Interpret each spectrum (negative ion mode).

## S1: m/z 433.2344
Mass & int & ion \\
152.989 & 100 &  \\
171.068 & 7 & C8H11O4- \\
Best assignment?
Tentatively the lipid LPA 18:2 (C21H39O7P, [M-H]-). A better scan would help confirm this. Eluted at 1817 s. CE 35.

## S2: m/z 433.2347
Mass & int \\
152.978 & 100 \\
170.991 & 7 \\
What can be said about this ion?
Best ion formula, uncertain: C21H38O7P-. A better scan would help confirm this. Much of the strong signal is not assigned to this ion. Eluted at 1809 s. CE 35.

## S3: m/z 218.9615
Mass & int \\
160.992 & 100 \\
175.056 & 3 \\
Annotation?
Best ion formula, uncertain: C8H5Cl2O3-. Much of the strong signal is not assigned to this ion. Eluted at 1818 s. CE 35.

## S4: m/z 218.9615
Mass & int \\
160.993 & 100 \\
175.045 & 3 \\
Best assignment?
Best ion formula, uncertain: C8H5Cl2O3-. A better scan would help confirm this. Much of the strong signal is not assigned to this ion. Eluted at 1822 s. CE 35.

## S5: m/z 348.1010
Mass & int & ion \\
207.068 & 100 &  \\
304.073 & 79 & C14H14N3O3S- (C2H4O lost) \\
Identity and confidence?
[M-H]- of C16H19N3O4S; a weak lead is Ampicillin, CC1(C)SC2C(NC(=O)C(N)c3ccccc3)C(=O)N2C1C(=O)O or something close to it. A better scan would help confirm this. Eluted at 1820 s. CE 35.
Structure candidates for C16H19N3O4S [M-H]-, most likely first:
Ampicillin, CC1(C)SC2C(NC(=O)C(N)c3ccccc3)C(=O)N2C1C(=O)O, p=0.68
Penicillin T, CC1(C)SC2C(NC(=O)Cc3ccc(N)cc3)C(=O)N2C1C(=O)O, p=0.03
none of these, p=0.29

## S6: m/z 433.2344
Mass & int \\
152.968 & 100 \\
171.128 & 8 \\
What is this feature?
Best ion formula, uncertain: C21H38O7P-. A better scan would help confirm this. Much of the strong signal is not assigned to this ion. Eluted at 1814 s. CE 35.

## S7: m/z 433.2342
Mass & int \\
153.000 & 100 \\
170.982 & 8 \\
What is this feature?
Best ion formula, uncertain: C21H38O7P-. A better scan would help confirm this. Much of the strong signal is not assigned to this ion. Eluted at 1819 s. CE 35.

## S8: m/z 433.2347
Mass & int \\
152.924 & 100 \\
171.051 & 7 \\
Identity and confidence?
Best ion formula, uncertain: C21H38O7P-. A better scan would help confirm this. Much of the strong signal is not assigned to this ion. Eluted at 1811 s. CE 35.

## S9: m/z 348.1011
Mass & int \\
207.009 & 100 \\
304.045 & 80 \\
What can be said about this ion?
[M-H]- of C16H19N3O4S; a weak lead is Ampicillin, CC1(C)SC2C(NC(=O)C(N)c3ccccc3)C(=O)N2C1C(=O)O or something close to it. A better scan would help confirm this. Eluted at 1821 s. CE 35.
Structure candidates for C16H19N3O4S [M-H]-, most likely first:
Ampicillin, CC1(C)SC2C(NC(=O)C(N)c3ccccc3)C(=O)N2C1C(=O)O, p=0.68
Penicillin T, CC1(C)SC2C(NC(=O)Cc3ccc(N)cc3)C(=O)N2C1C(=O)O, p=0.03
none of these, p=0.29

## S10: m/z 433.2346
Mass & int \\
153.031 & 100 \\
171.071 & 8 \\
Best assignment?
Best ion formula, uncertain: C21H38O7P-. A better scan would help confirm this. Much of the strong signal is not assigned to this ion. Eluted at 1812 s. CE 35.

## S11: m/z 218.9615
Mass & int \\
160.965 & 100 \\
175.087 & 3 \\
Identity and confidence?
Best ion formula, uncertain: C8H5Cl2O3-. Much of the strong signal is not assigned to this ion. Eluted at 1816 s. CE 35.

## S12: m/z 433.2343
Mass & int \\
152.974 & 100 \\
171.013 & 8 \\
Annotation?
Tentatively the lipid LPA 18:2 (C21H39O7P, [M-H]-). A better scan would help confirm this. Eluted at 1816 s. CE 35.

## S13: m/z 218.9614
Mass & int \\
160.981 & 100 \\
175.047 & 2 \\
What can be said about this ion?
Best ion formula, uncertain: C8H5Cl2O3-. Much of the strong signal is not assigned to this ion. Eluted at 1820 s. CE 35.

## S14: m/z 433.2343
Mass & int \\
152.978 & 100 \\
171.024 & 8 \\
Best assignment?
Best ion formula, uncertain: C21H38O7P-. A better scan would help confirm this. Much of the strong signal is not assigned to this ion. Eluted at 1821 s. CE 35.

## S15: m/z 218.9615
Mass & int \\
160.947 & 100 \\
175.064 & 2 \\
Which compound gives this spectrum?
Best ion formula, uncertain: C8H5Cl2O3-. A better scan would help confirm this. Much of the strong signal is not assigned to this ion. Eluted at 1815 s. CE 35.

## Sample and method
Listed for the study as a whole: Jatropha curcas, blank sample
Acquired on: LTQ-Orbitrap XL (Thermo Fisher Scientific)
Run details: organism: Jatropha curcas; tissue: fruit; dev stage: stage 2; isolate: KDRI2022_SE15_JC0002
Study: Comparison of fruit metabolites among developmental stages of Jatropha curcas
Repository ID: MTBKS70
